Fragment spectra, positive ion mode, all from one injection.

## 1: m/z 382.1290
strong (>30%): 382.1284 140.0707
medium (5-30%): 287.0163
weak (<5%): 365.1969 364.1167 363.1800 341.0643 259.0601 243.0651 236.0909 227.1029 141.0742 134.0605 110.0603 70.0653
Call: Tentative formulas, best first: C21H20NO6+ (58% of fragment height). Top candidate: [M+H]+ of C21H19NO6. Assuming C21H20NO6+: assigned ions: 243.0651 C14H11O4+, 140.0707 C7H10NO2+. Observed at 3.2 min.

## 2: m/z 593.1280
strong (>30%): 557.1074 [C30H21O11+ loss of 2 H2O] 531.1287 [C29H23O10+ loss of CH2O3] 295.0600 [C17H11O5+] 221.0444 [C11H9O5+] 219.0652 [C12H11O4+] 191.0703 [C11H11O3+]
medium (5-30%): 558.1101 549.1393 [C29H25O11+ loss of CO2] 513.1179 [C29H21O9+ loss of CH4O4] 485.1252 471.1083 [C27H19O8+] 467.1126 [C28H19O7+] 443.1126 [C26H19O7+] 337.0707 [C19H13O6+] 311.0909 [C18H15O5+] 310.0822 257.0808 [C15H13O4+] 193.0496 [C10H9O4+]
Call: Best ion formula, uncertain: C30H25O13+. Confidence 0.57. Observed at 3.8 min.
Chance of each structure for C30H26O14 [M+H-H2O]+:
- Ergoflavin, CC1CC2OC(=O)C3(Oc4ccc(-c5ccc6c(c5O)C(=O)C5(O)C7CC(C)C(O)C5(O6)C(=O)O7)c(O)c4C(=O)C23O)C1O (14%)
- none of these (86%)

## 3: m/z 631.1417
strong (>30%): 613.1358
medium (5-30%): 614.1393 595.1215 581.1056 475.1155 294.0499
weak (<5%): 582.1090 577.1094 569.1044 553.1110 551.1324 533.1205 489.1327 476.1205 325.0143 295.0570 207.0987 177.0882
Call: Best ion formula, uncertain: C31H28NaO13+. Another ion of the same compound would help confirm this. Observed at 4.5 min.

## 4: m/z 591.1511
strong (>30%): 515.1343 [C29H23O9+ loss of C2H4O3] 497.1234 [C29H21O8+ loss of C2H6O4] 489.1184 [C27H21O9+] 482.0996 [C28H18O8+•] 479.1128 [C29H19O7+] 472.1143 [C27H20O8+•] 471.1032 456.1222 339.0862 [C19H15O6+] 321.0758 [C19H13O5+] 303.0323 275.0374 273.0758 [C15H13O5+] 272.0680 [C15H12O5+•] 243.0653 [C14H11O4+] 221.0446 [C11H9O5+] 219.0654 [C12H11O4+] 191.0704 [C11H11O3+]
Call: Ion C31H27O12+, likely [M+H]+ of C31H26O12; structure open. Confidence 0.76. Observed at 4.5 min.

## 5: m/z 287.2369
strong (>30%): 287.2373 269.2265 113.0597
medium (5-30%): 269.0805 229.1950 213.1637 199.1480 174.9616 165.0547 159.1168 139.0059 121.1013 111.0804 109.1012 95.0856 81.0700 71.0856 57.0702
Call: Ion formula C20H31O+; adduct and structure open. Observed at 0.2 min.

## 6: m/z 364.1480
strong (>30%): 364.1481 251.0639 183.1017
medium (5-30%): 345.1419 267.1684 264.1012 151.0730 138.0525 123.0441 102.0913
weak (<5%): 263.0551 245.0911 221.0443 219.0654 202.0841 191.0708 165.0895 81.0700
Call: Low-mass fragments fit 123.0441 C7H7O2+, 102.0913 C5H12NO+, 81.0700 C6H9+. Observed at 2.9 min.

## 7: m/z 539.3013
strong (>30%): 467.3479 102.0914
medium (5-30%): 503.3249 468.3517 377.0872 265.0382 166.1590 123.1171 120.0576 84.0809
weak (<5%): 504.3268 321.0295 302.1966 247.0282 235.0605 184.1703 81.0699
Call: Neutral losses: HCl to 503.3249. Low-mass fragments fit 166.1590 C11H20N+, 123.1171 C9H15+, 102.0914 C5H12NO+, 84.0809 C5H10N+. Often a marker: 84.0809 (lysine or pipecolate immonium); isomers are possible. Observed at 2.8 min.

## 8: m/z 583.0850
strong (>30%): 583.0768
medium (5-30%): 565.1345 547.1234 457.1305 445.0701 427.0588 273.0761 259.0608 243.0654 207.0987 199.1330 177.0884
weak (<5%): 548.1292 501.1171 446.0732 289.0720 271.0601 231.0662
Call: No annotation. Observed at 4.4 min.

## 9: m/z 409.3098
strong (>30%): 409.3116 [C28H41O2+ precursor] 349.2525 [C25H33O+ loss of C3H8O] 83.0854 [C6H11+] 69.0700 [C5H9+] 57.0702 [C4H9+]
medium (5-30%): 392.2589 283.1692 [C19H23O2+] 267.1750 [C19H23O+] 214.1073 182.1184 121.1009 [C9H13+] 109.1013 [C8H13+] 107.0859 [C8H11+] 97.1013 [C7H13+] 95.0856 [C7H11+] 81.0700 [C6H9+] 71.0857 [C5H11+] 67.0544 [C5H7+]
Call: Ion formula C28H41O2+; adduct and structure open. This scan alone may not settle the call. Confidence 0.93. Observed at 0.2 min.

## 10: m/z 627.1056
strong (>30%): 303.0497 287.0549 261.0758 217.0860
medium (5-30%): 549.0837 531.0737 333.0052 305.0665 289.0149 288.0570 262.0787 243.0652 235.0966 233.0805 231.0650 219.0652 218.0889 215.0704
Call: Tentative formulas, best first: C23H23N4O17+ (97% of fragment height). Observed at 3.5 min.

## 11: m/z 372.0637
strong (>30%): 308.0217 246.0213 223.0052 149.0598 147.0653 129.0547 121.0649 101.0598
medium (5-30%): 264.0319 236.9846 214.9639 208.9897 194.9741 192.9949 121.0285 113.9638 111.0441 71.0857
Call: Low-mass fragments fit 147.0653 C6H11O4+, 129.0547 C6H9O3+, 121.0649 C8H9O+, 111.0441 C6H7O2+, 101.0598 C5H9O2+, 71.0857 C5H11+. Observed at 1.4 min.

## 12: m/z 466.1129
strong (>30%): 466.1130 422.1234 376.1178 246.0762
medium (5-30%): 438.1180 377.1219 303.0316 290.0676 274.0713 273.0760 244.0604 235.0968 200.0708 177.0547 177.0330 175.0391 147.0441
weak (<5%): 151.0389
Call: Tentative formulas, best first: C16H24N3O11S+ (93% of fragment height). Top candidate: [M+H]+ of C16H23N3O11S. Assuming C16H24N3O11S+: assigned ions: 438.1180 C15H24N3O10S+, 422.1234 C15H24N3O9S+, 376.1178 C14H22N3O7S+, 303.0316 C15H11O5S+, 235.0968 C13H15O4+, 177.0547 C10H9O3+, 175.0391 C10H7O3+, 151.0389 C8H7O3+, 147.0441 C9H7O2+. Neutral losses: CO to 438.1180, CO2 to 422.1234. Observed at 3.4 min.

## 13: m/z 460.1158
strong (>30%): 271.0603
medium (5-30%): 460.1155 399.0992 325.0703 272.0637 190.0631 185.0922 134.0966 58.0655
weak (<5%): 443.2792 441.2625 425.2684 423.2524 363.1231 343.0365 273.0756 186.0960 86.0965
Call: Low-mass fragments fit 134.0966 C9H12N+, 58.0655 C3H8N+. Observed at 4.3 min.

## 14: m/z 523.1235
strong (>30%): 271.0602 [C15H11O5+] 259.0602 [C14H11O5+] 247.0602 [C13H11O5+]
medium (5-30%): 523.1257 [C27H23O11+ precursor] 505.1088 315.0498 [C16H11O7+] 313.0704 [C17H13O6+] 289.0706 [C15H13O6+] 273.0764 [C15H13O5+] 248.0635 243.0650 [C14H11O4+] 235.0602 [C12H11O5+] 233.0806 [C13H13O4+] 205.0495 [C11H9O4+] 193.0489 [C10H9O4+] 191.0704 [C11H11O3+] 151.0390 [C8H7O3+] 141.0183 [C6H5O4+]
Call: Ion C27H23O11+, likely [M+H]+ of C27H22O11; structure open. Confidence 0.90. Observed at 4.1 min.

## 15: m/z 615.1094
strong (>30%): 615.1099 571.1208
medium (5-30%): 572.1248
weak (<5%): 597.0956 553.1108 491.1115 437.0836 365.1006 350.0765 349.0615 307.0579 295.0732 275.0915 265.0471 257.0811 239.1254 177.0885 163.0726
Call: Tentative formulas, best first: C30H24NaO13+ (79% of fragment height). Neutral losses: CO2 to 571.1208. Observed at 3.8 min.

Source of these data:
Organism: Alternaria
MS platform: Q Exactive
Material: fungal culture extract
Method: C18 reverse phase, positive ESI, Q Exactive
Time: 3 weeks
Extract: ethyl acetate
Dataset: Chemical and Genetic Fungal Diversity
